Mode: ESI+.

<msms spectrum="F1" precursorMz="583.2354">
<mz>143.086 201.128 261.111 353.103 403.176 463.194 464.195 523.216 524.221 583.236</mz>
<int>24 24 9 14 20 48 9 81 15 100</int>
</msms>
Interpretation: Tentative composition C26H40NaO13+. Observed at 5.1 min.
Annotated peaks: 143.086 C11H11+; 201.128 C14H17O+; 353.103 C11H22NaO11+; 403.176 C20H28NaO7+; 523.216 C24H36NaO11+ (loss of C2H4O2); 583.236 C26H40NaO13+ precursor

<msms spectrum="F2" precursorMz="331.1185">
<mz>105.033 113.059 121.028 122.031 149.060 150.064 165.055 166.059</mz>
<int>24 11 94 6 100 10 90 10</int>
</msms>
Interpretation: Likely formula C18H18O6 ([M+H]+, ion C18H19O6+). This scan alone may not settle the call. Observed at 5.1 min.
Annotated peaks: 105.033 C7H5O+; 113.059 C6H9O2+; 121.028 C7H5O2+; 149.060 C9H9O2+; 165.055 C9H9O3+
Ranked candidates for C18H18O6 [M+H]+: O=C(OCCOCCOC(=O)c1ccc(O)cc1)c1ccccc1 (in silico) 0.15; O=C(OCCOCCOC(=O)c1ccccc1O)c1ccccc1 (in silico) 0.06; something else 0.79

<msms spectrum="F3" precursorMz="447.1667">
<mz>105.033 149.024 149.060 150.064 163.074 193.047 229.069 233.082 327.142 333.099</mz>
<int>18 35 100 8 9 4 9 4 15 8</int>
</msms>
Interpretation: Tentative composition C23H27O9+. Observed at 5.1 min.
Annotated peaks: 105.033 C7H5O+; 149.024 C8H5O3+; 149.060 C9H9O2+; 163.074 C10H11O2+; 229.069 C10H13O6+; 233.082 C13H13O4+; 327.142 C16H23O7+; 333.099 C17H17O7+
Ranked candidates for C23H26O9 [M+H]+: O=C(OCCOCCOCCOCCOC(=O)c1ccccc1C(=O)O)c1ccccc1 (in silico) 0.15; something else 0.85

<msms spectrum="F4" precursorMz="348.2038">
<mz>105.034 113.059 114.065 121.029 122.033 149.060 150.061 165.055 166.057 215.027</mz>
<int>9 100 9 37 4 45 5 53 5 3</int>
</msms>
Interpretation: Likely Tetraethylene glycol dimethacrylate, C=C(C)C(=O)OCCOCCOCCOCCOC(=O)C(=C)C (C16H26O7, [M+NH4]+). Observed at 5.1 min.
Annotated peaks: 105.034 C7H5O+; 113.059 C6H9O2+ from *CCOC(=O)C(=C)C; 121.029 C7H5O2+; 149.060 C9H9O2+; 165.055 C9H9O3+
Ranked candidates for C16H26O7 [M+NH4]+: Tetraethylene glycol dimethacrylate, C=C(C)C(=O)OCCOCCOCCOCCOC(=O)C(=C)C 0.76; something else 0.24

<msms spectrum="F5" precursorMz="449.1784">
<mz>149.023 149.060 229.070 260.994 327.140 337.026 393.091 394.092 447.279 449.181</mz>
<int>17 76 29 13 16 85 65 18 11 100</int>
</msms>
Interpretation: Tentative composition C21H30NaO9+. This scan alone may not settle the call. Observed at 5.2 min.

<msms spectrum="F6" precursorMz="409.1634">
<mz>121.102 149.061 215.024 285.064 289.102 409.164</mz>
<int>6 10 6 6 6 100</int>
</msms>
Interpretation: Tentative composition C22H26NaO6+. This scan alone may not settle the call. Observed at 5.3 min.
Annotated peaks: 121.102 C9H13+; 149.061 C9H9O2+; 409.164 C22H26NaO6+ precursor
Ranked candidates for C22H26O6 [M+Na]+: Cc1cccc(C2OC3COC(c4cccc(C)c4)OC3C(C(O)CO)O2)c1 0.12; something else 0.88

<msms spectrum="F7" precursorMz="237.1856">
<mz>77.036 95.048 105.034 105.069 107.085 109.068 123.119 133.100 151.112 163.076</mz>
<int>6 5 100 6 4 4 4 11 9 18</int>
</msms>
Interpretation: Likely formula C15H24O2 ([M+H]+, ion C15H25O2+). This scan alone may not settle the call. Observed at 5.3 min.
Annotated peaks: 95.048 C6H7O+; 105.034 C7H5O+; 105.069 C8H9+; 133.100 C10H13+; 151.112 C10H15O+ (loss of C5H10O)

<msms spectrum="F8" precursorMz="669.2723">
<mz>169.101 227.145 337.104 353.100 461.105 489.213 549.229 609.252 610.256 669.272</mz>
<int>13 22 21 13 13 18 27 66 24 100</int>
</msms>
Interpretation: Tentative composition C30H46NaO15+. Observed at 5.3 min.
Annotated peaks: 169.101 C13H13+; 227.145 C16H19O+; 489.213 C24H34NaO9+; 609.252 C28H42NaO13+ (loss of C2H4O2); 669.272 C30H46NaO15+ precursor

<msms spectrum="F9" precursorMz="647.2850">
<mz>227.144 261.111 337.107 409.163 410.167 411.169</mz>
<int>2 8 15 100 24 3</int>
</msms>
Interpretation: Tentative composition C30H47O15+. Another ion of the same compound would help confirm this. Some main peaks are unassigned, so the spectrum may be mixed. Observed at 5.4 min.

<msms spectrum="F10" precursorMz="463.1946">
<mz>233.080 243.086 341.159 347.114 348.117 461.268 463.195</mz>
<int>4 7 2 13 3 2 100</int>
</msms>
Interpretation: Tentative composition C22H32NaO9+. Observed at 5.4 min.
Annotated peaks: 347.114 C16H20NaO7+; 463.195 C22H32NaO9+ precursor

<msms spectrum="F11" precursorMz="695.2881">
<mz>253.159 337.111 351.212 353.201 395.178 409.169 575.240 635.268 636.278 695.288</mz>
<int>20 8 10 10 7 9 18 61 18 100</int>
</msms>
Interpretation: Likely formula C32H48O15 ([M+Na]+, ion C32H48NaO15+). This scan alone may not settle the call. Observed at 5.5 min.
Annotated peaks: 635.268 C30H44NaO13+ (loss of C2H4O2); 695.288 C32H48NaO15+ precursor

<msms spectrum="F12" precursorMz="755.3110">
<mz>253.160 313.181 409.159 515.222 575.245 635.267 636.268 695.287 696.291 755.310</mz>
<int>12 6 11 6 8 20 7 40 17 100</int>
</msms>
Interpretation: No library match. No formula scored well. Neutral losses: C2H4O2 to 695.287, C6H12O6 to 575.245. Observed at 5.5 min.

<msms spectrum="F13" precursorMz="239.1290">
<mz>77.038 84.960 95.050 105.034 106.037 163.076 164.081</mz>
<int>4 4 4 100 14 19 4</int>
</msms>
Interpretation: Likely formula C13H18O4 ([M+H]+, ion C13H19O4+). Observed at 5.5 min.
Annotated peaks: 95.050 C6H7O+; 105.034 C7H5O+; 163.076 C10H11O2+ (loss of C3H8O2)
Ranked candidates for C13H18O4 [M+H]+: 1-(2-hydroxypropoxy)propan-2-yl benzoate, CC(O)COCC(C)OC(=O)c1ccccc1 0.08; 2-(2-hydroxypropoxy)propyl benzoate, CC(O)COC(C)COC(=O)c1ccccc1 0.06; 3-(3-hydroxypropoxy)propyl benzoate, O=C(OCCCOCCCO)c1ccccc1 0.06; 1-(1-hydroxypropan-2-yloxy)propan-2-yl benzoate, CC(CO)OCC(C)OC(=O)c1ccccc1 0.03; 2-(1-hydroxypropan-2-yloxy)propyl benzoate, CC(CO)OC(C)COC(=O)c1ccccc1 0.03; something else 0.74

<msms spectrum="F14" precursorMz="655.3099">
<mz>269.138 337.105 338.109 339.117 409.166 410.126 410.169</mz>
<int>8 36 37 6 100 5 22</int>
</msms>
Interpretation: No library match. Ranked ion formulas (unconfirmed): C36H47O11+, score 0.22. Observed at 5.5 min.

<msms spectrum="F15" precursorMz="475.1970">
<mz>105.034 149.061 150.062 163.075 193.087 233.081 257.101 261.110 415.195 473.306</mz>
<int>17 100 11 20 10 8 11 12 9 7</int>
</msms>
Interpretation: Likely formula C25H30O9 ([M+H]+, ion C25H31O9+). Another ion of the same compound would help confirm this. Observed at 5.7 min.
Annotated peaks: 105.034 C7H5O+; 149.061 C9H9O2+; 163.075 C10H11O2+; 193.087 C11H13O3+; 233.081 C13H13O4+; 257.101 C12H17O6+; 261.110 C15H17O4+

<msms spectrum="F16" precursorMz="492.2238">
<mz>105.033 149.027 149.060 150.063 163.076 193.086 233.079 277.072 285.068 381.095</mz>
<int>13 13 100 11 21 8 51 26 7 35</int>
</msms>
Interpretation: Likely formula C25H30O9 ([M+NH4]+, ion C25H34NO9+). Another ion of the same compound would help confirm this. Observed at 5.7 min.
Annotated peaks: 105.033 C7H5O+; 149.060 C9H9O2+; 163.076 C10H11O2+; 193.086 C11H13O3+; 233.079 C13H13O4+; 277.072 C14H13O6+

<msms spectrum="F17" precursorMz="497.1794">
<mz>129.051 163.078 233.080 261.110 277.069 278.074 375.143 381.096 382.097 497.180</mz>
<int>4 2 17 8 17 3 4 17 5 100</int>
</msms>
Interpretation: Likely formula C25H30O9 ([M+Na]+, ion C25H30NaO9+). Likely class: Benzene and substituted derivatives. Observed at 5.7 min.
Annotated peaks: 129.051 C4H10NaO3+; 381.096 C19H18NaO7+; 497.180 C25H30NaO9+ precursor

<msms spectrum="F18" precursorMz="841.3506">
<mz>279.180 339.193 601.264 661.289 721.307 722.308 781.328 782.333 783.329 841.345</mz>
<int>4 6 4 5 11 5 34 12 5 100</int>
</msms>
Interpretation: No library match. No formula scored well. Neutral losses: C2H4O2 to 781.328, C6H12O6 to 661.289. Observed at 5.7 min.

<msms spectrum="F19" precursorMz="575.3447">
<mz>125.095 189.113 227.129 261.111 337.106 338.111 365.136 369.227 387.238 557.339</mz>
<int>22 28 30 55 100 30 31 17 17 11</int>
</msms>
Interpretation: Tentative composition C29H51O11+. Observed at 5.7 min.
Annotated peaks: 125.095 C8H13O+; 189.113 C9H17O4+; 227.129 C12H19O4+; 261.111 C15H17O4+; 369.227 C20H33O6+; 387.238 C20H35O7+; 557.339 C29H49O10+ (loss of H2O)

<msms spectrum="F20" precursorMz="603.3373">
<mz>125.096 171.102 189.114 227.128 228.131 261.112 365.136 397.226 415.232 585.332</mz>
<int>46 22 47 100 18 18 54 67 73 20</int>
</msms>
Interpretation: Tentative composition C30H51O12+. Observed at 5.8 min.
Annotated peaks: 125.096 C8H13O+; 171.102 C9H15O3+; 189.114 C9H17O4+; 227.128 C12H19O4+; 261.112 C15H17O4+; 397.226 C21H33O7+; 415.232 C21H35O8+; 585.332 C30H49O11+ (loss of H2O)

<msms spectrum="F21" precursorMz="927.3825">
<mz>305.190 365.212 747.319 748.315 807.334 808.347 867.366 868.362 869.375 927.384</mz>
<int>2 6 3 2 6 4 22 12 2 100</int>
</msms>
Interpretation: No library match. No formula scored well. Neutral losses: C2H4O2 to 867.366, C6H12O6 to 747.319. Observed at 5.9 min.

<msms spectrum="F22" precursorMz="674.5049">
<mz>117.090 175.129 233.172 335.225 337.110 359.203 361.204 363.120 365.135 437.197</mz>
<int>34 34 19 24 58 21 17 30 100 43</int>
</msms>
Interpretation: Tentative composition C33H72NO12+. Observed at 5.9 min.

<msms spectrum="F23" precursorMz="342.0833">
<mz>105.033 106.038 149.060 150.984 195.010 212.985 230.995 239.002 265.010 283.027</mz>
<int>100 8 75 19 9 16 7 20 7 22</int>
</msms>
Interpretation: Probably not a sample metabolite as such: calcium adduct ion, CaC17H19N2OCl+. Observed at 6.0 min.

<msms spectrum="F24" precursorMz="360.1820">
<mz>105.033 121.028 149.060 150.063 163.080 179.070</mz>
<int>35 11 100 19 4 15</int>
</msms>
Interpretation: Tentative composition C20H26NO5+. Observed at 6.0 min.
Annotated peaks: 105.033 C7H5O+; 121.028 C7H5O2+; 149.060 C9H9O2+; 179.070 C10H11O3+

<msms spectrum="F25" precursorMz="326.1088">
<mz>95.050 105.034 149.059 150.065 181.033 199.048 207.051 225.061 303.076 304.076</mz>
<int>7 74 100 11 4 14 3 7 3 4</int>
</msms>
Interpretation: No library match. No formula scored well. Observed at 6.1 min.

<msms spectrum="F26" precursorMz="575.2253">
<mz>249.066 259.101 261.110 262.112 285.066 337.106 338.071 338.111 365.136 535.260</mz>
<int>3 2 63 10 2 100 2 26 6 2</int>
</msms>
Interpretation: Tentative composition C31H36NaO9+. Observed at 6.3 min.

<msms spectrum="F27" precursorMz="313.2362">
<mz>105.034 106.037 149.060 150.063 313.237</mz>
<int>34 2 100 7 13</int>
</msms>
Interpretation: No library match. Ranked ion formulas (unconfirmed): C18H33O4+, score 0.33. Observed at 6.3 min.

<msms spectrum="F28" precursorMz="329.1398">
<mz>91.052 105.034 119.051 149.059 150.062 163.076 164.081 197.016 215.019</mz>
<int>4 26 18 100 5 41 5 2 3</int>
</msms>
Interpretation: Tentatively 2-(2-benzoyloxyethoxy)ethyl 4-methylbenzoate, Cc1ccc(C(=O)OCCOCCOC(=O)c2ccccc2)cc1 (C19H20O5, [M+H]+). Likely class: Benzene and substituted derivatives. Observed at 6.4 min.
Annotated peaks: 105.034 C7H5O+; 119.051 C8H7O+; 149.059 C9H9O2+; 163.076 C10H11O2+
Ranked candidates for C19H20O5 [M+H]+: 2-(2-benzoyloxyethoxy)ethyl 4-methylbenzoate, Cc1ccc(C(=O)OCCOCCOC(=O)c2ccccc2)cc1 0.61; something else 0.39

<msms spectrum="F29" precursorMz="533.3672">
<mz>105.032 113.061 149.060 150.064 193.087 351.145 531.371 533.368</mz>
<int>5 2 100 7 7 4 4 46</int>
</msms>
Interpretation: Tentative composition C26H54NaO9+. Another ion of the same compound would help confirm this. Observed at 6.4 min.
Annotated peaks: 149.060 C9H9O2+; 193.087 C11H13O3+; 533.368 C26H54NaO9+ precursor

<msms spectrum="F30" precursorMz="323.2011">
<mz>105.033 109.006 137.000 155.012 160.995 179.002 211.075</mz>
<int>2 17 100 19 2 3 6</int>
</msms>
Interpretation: Likely formula C15H31O5P ([M+H]+, ion C15H32O5P+). This scan alone may not settle the call. Observed at 6.5 min.
Annotated peaks: 109.006 C2H6O3P+; 137.000 C3H6O4P+; 211.075 C7H16O5P+
Ranked candidates for C15H31O5P [M+H]+: butyl 3-dibutoxyphosphorylpropanoate, CCCCOC(=O)CCP(=O)(OCCCC)OCCCC 0.36; something else 0.64

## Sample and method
Species: Homo sapiens
Mass spectrometer: maXis
Preparation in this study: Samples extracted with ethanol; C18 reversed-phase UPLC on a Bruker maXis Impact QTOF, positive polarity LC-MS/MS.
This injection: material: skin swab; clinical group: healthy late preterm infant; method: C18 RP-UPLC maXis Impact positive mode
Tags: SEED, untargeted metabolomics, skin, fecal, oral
